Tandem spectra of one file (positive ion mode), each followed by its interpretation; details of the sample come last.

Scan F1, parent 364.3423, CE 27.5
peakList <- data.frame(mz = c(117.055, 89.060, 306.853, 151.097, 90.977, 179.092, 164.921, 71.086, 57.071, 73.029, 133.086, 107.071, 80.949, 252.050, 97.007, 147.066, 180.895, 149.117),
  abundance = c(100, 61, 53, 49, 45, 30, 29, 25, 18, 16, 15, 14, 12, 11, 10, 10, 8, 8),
  label = c("C5H9O3+", NA, NA, "C6H15O4+", NA, NA, NA, "C5H11+", "C4H9+", "C3H5O2+", NA, "C4H11O3+", NA, NA, NA, NA, NA, "C7H17O3+"))
Result: Ion formula probably C20H46NO4+. This scan alone may not settle the call. The spectrum may be mixed. Retention 3.1 min.
Ranked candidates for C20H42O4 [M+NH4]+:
  2-[2-(2-tetradecoxyethoxy)ethoxy]ethanol, CCCCCCCCCCCCCCOCCOCCOCCO, p=0.28
  not listed, p=0.72

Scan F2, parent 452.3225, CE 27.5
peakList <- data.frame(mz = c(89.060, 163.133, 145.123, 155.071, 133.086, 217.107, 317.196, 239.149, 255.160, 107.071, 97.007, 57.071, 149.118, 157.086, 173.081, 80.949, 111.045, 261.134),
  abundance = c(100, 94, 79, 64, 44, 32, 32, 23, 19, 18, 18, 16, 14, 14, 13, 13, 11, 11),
  label = c("C4H9O2+", "C8H19O3+", "C8H17O2+", "C8H11O3+", "C6H13O3+", "C10H17O5+", NA, "C10H23O6+", NA, "C4H11O3+", NA, "C4H9+", "C7H17O3+", "C8H13O3+", "C8H13O4+", NA, "C6H7O2+", NA))
Result: [M+NH4]+ of C22H42O8, probably Bis[2-(2-butoxyethoxy)ethyl] hexandioate, CCCCOCCOCCOC(=O)CCCCC(=O)OCCOCCOCCCC. Retention 3.1 min.
Ranked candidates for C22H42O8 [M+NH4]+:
  Bis[2-(2-butoxyethoxy)ethyl] hexandioate, CCCCOCCOCCOC(=O)CCCCC(=O)OCCOCCOCCCC, p=0.71
  not listed, p=0.29

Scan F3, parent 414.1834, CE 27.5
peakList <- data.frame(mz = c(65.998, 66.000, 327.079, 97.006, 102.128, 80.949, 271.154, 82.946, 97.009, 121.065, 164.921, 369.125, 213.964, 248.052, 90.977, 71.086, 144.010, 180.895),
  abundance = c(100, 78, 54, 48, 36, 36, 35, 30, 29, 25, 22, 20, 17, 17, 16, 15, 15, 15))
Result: By mass alone: 121.065 C8H9O+, 102.128 C6H16N+, 71.086 C5H11+. No formula scored well. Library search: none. Retention 3.2 min.

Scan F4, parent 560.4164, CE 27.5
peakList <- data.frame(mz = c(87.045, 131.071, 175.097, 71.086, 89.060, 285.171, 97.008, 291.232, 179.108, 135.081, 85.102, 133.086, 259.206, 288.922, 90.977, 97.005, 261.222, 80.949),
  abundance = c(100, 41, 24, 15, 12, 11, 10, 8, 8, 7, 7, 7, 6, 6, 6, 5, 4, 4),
  label = c("C4H7O2+", "C6H11O3+", "C8H15O4+", "C5H11+", NA, "C15H25O5+", NA, "C19H31O2+", "C11H15O2+", "C9H11O+", "C6H13+", NA, "C18H27O+", NA, NA, NA, "C18H29O+", NA))
Result: Ion formula probably C30H58NO8+. Retention 3.1 min.

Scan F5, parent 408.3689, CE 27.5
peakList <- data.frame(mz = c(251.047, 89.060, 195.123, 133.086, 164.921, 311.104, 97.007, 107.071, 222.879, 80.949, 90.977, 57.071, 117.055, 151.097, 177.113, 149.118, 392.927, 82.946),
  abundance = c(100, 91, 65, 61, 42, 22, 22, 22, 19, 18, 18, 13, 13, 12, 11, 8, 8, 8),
  label = c(NA, NA, "C8H19O5+", NA, NA, NA, NA, "C4H11O3+", NA, NA, NA, "C4H9+", "C5H9O3+", "C6H15O4+", NA, "C7H17O3+", NA, NA))
Result: Ion formula probably C22H50NO5+. The spectrum may be mixed. Retention 3.1 min.
Ranked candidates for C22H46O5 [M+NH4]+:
  2-[2-[2-(2-tetradecoxyethoxy)ethoxy]ethoxy]ethanol, CCCCCCCCCCCCCCOCCOCCOCCOCCO, p=0.39
  CCCCCCCCCCCCC(C)OCCOCCOCCOCCO (in silico), p=0.03
  not listed, p=0.58

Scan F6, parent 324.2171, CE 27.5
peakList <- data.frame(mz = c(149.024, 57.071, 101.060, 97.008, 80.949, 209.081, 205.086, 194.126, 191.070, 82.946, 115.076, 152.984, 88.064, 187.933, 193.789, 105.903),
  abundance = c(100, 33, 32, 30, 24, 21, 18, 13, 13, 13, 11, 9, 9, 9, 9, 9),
  label = c("C8H5O3+", "C4H9+", "C5H9O2+", NA, NA, "C11H13O4+", NA, NA, NA, NA, "C6H11O2+", NA, NA, NA, NA, NA))
Result: Ion formula C18H30NO4+; adduct and structure open. Likely class: Benzene and substituted derivatives. This scan alone may not settle the call. Retention 3.1 min.
Ranked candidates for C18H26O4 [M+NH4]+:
  2-O-heptyl 1-O-propyl benzene-1,2-dicarboxylate, CCCCCCCOC(=O)c1ccccc1C(=O)OCCC, p=0.13
  CCCOC(=O)c1ccccc1C(=O)OC(C(C)C)C(C)C, p=0.05
  4-O-heptyl 1-O-propyl benzene-1,4-dicarboxylate, CCCCCCCOC(=O)c1ccc(C(=O)OCCC)cc1, p=0.04
  not listed, p=0.78

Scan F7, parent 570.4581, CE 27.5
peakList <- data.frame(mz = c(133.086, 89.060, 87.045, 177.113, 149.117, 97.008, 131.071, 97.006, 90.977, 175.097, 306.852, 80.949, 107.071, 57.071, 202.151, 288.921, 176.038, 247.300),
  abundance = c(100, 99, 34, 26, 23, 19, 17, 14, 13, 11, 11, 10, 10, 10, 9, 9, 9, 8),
  label = c("C6H13O3+", "C4H9O2+", "C4H7O2+", "C8H17O4+", "C7H17O3+", NA, "C6H11O3+", NA, NA, "C8H15O4+", NA, NA, "C4H11O3+", "C4H9+", NA, NA, NA, NA))
Result: Ion C29H64NO9+, likely [M+NH4]+ of C29H60O9; structure open. Retention 3.1 min.
Ranked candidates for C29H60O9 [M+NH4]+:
  CCCCCCCCCCCCCOCCOCCOCCOCCOCCOCCOCCOCCO, p=0.17
  CCCCCCCCCCCC(C)OCCOCCOCCOCCOCCOCCOCCOCCO, p=0.10
  CCCCCCCCCCOCCOCCOCCOCCOCCOCCOCCOCCOC(C)C, p=0.05
  CC(C)CCCCCCCCCCOCCOCCOCCOCCOCCOCCOCCOCCO, p=0.03
  not listed, p=0.65

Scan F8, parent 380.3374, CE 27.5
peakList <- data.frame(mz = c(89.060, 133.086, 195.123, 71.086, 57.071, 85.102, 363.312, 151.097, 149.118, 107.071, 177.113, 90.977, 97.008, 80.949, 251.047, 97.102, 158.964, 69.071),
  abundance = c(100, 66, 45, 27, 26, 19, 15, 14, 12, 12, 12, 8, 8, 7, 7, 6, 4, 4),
  label = c(NA, NA, "C8H19O5+", "C5H11+", "C4H9+", "C6H13+", "C20H43O5+ loss of NH3", "C6H15O4+", "C7H17O3+", "C4H11O3+", NA, NA, NA, NA, NA, "C7H13+", NA, "C5H9+"))
Result: Likely 3,6,9,12-Tetraoxatetracosan-1-ol, CCCCCCCCCCCCOCCOCCOCCOCCO or a close isomer (C20H42O5, [M+NH4]+). Likely class: Organooxygen compounds. Retention 3.1 min.
Ranked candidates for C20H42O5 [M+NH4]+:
  3,6,9,12-Tetraoxatetracosan-1-ol, CCCCCCCCCCCCOCCOCCOCCOCCO, p=0.78
  2-[2-[2-[2-(5-methylundecoxy)ethoxy]ethoxy]ethoxy]ethanol, CCCCCCC(C)CCCCOCCOCCOCCOCCO, p=0.05
  not listed, p=0.17

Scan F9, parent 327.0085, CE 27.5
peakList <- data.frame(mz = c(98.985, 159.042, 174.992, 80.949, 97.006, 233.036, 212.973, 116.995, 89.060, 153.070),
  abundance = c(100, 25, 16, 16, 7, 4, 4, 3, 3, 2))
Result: Ion formula probably C9H19Cl3O4P+. The spectrum may be mixed. Retention 3.1 min.

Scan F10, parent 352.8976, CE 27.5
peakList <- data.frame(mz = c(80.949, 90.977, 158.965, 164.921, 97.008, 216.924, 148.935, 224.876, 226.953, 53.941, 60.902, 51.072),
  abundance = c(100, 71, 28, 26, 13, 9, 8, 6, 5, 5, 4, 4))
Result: Likely inorganic or metal-containing ion. Retention 3.0 min.

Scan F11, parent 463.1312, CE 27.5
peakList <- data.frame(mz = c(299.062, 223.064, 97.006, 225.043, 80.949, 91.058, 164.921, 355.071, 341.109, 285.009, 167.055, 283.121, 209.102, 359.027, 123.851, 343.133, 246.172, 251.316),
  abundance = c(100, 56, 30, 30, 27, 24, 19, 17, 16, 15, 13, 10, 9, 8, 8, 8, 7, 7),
  label = c("C16H13NO3S+•", NA, NA, NA, NA, "C4H11S+", NA, "C19H10F3N2O2+", "C22H14FN2O+", NA, NA, NA, NA, NA, NA, NA, NA, NA))
Result: Ion formula probably C23H22F3N2O3S+. Retention 3.0 min.

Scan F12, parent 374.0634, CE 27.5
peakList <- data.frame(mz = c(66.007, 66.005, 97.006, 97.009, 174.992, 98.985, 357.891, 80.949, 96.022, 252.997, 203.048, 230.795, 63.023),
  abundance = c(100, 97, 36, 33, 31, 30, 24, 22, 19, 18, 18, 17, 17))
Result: Likely inorganic or metal-containing ion. This scan alone may not settle the call. Retention 3.2 min.

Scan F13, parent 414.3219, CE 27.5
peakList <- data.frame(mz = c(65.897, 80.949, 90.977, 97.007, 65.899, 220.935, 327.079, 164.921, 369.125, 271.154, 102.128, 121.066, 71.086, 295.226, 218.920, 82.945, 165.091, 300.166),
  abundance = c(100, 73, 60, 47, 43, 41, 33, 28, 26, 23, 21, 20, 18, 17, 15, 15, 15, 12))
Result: Ion formula probably C23H44NO5+. Much of the strong signal is not assigned to this ion. The spectrum may be mixed. Retention 3.0 min.

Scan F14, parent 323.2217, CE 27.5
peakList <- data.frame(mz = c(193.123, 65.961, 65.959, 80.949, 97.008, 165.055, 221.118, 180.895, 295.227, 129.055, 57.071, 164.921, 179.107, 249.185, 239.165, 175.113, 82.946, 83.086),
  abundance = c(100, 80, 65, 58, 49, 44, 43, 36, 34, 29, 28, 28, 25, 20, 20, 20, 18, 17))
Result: Losses from the precursor: CO to 295.227. By mass alone: 129.055 C6H9O3+, 83.086 C6H11+, 57.071 C4H9+. No formula scored well. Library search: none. Retention 3.1 min.

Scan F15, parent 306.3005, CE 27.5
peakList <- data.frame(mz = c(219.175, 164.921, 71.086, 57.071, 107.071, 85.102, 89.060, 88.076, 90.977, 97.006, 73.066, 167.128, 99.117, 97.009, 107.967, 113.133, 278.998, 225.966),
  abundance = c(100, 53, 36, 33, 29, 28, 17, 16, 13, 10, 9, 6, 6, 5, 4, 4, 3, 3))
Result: Ion C17H40NO3+, likely [M+NH4]+ of C17H36O3; structure open. Retention 3.1 min.

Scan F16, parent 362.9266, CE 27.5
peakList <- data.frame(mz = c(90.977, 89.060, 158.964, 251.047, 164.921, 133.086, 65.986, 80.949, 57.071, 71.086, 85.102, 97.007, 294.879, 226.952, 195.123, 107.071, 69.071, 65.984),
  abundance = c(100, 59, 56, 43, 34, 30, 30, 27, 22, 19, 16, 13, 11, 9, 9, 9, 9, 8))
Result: Likely salt cluster ion: C5H5O10Na6+. This scan alone may not settle the call. The spectrum may be mixed. Retention 3.1 min.

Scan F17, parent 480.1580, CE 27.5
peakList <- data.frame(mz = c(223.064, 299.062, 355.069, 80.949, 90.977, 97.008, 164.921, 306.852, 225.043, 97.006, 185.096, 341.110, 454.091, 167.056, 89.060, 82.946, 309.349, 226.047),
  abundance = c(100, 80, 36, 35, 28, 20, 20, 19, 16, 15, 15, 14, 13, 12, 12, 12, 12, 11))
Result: Likely siloxane background ion. Retention 3.1 min.

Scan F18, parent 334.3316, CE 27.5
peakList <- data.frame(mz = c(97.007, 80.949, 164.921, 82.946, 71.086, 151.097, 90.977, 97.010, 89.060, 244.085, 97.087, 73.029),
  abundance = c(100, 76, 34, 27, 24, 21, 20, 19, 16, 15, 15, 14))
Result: By mass alone: 89.060 C4H9O2+, 73.029 C3H5O2+, 71.086 C5H11+. Commonly read as 89.060 (polyethylene glycol unit), though other structures fit. No formula scored well. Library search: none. Retention 3.1 min.

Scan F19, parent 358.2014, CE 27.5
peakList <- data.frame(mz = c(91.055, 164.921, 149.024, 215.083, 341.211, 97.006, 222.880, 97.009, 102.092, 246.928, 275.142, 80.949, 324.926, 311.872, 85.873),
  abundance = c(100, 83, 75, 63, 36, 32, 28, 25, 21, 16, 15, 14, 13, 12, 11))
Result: Ion formula probably C21H28NO4+. This spectrum alone may not be enough to confirm it. Much of the strong signal is not assigned to this ion. Retention 3.0 min.

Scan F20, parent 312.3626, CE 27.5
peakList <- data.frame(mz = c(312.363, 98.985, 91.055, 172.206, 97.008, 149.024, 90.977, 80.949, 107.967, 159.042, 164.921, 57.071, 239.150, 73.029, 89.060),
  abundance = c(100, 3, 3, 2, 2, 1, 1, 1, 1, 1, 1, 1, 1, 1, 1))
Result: By mass alone: 172.206 C11H26N+, 91.055 C7H7+, 89.060 C4H9O2+, 73.029 C3H5O2+, 57.071 C4H9+. Commonly read as 91.055 (benzyl or tropylium), 89.060 (polyethylene glycol unit), though other structures fit. No formula scored well. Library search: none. Retention 3.1 min.

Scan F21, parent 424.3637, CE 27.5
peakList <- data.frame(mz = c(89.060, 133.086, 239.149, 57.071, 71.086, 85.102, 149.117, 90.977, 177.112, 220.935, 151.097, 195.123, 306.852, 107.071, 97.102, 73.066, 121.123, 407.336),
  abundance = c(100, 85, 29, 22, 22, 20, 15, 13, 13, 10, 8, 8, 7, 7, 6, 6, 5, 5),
  label = c(NA, NA, "C10H23O6+", "C4H9+", "C5H11+", "C6H13+", "C7H17O3+", NA, NA, NA, "C6H15O4+", "C8H19O5+", NA, "C4H11O3+", "C7H13+", "C4H9O+", NA, NA))
Result: [M+NH4]+ of C22H46O6; a weak lead is Laureth-5, CCCCCCCCCCCCOCCOCCOCCOCCOCCO or something close to it. Likely class: Organooxygen compounds. Retention 3.1 min.
Ranked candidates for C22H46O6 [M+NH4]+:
  Laureth-5, CCCCCCCCCCCCOCCOCCOCCOCCOCCO, p=0.67
  CCCCCC(C)CCCCCOCCOCCOCCOCCOCCO, p=0.07
  CCCCCCCCC(C)CCOCCOCCOCCOCCOCCO, p=0.06
  CCCCCCC(C)CCCCOCCOCCOCCOCCOCCO, p=0.03
  not listed, p=0.17

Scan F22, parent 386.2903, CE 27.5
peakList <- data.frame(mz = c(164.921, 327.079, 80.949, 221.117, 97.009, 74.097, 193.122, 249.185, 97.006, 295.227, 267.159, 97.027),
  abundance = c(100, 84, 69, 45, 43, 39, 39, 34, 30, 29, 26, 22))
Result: Ion formula probably C21H40NO5+. Much of the strong signal is not assigned to this ion. Retention 3.1 min.

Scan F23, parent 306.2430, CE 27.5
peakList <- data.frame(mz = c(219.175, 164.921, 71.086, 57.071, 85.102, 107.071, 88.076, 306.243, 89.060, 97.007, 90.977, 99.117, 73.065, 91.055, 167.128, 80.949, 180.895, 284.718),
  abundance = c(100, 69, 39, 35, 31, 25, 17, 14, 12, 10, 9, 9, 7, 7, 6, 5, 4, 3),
  label = c("C15H23O+ loss of C4H9NO", NA, "C5H11+", "C4H9+", "C6H13+", NA, "C4H10NO+", "C19H32NO2+ precursor", NA, NA, NA, "C7H15+", "C4H9O+", "C7H7+", NA, NA, NA, NA))
Result: Ion formula probably C19H32NO2+. The spectrum may be mixed. Retention 3.1 min.

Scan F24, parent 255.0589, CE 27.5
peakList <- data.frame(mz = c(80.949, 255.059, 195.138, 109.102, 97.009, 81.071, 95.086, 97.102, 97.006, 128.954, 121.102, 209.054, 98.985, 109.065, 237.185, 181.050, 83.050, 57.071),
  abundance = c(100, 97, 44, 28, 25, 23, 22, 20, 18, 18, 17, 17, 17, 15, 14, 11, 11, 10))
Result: Losses from the precursor: CH2O2 to 209.054. No formula scored well. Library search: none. Retention 3.0 min.

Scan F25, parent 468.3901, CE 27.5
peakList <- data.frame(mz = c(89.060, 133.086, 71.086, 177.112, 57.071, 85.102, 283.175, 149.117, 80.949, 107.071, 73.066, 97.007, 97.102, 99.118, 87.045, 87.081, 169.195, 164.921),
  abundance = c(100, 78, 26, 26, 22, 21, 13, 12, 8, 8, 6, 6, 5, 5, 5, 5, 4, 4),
  label = c(NA, NA, "C5H11+", NA, "C4H9+", "C6H13+", "C12H27O7+", "C7H17O3+", NA, "C4H11O3+", "C4H9O+", NA, "C7H13+", "C7H15+", "C4H7O2+", "C5H11O+", "C12H25+", NA))
Result: Ion formula probably C24H54NO7+. Retention 3.0 min.
Ranked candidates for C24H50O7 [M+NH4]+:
  Hexaethylene glycol monododecyl ether, CCCCCCCCCCCCOCCOCCOCCOCCOCCOCCO, p=0.28
  CCCCCCCCCCC(C)OCCOCCOCCOCCOCCOCCO (in silico), p=0.05
  CC(C)CC(C)CC(CC(C)C)OCCOCCOCCOCCOCCOCCO, p=0.04
  CCCCCCCC(CCCC)OCCOCCOCCOCCOCCOCCO, p=0.03
  not listed, p=0.60

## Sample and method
Species: Homo sapiens
Acquired on: Thermo Q Exactive Orbitrap
Treatment: adipogenic differentiation cocktail
Method: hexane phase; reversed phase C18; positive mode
Extract: hexane phase
Strain: TERT-hWA
Time: day 12
Material: Adipocyte spheroids
Project: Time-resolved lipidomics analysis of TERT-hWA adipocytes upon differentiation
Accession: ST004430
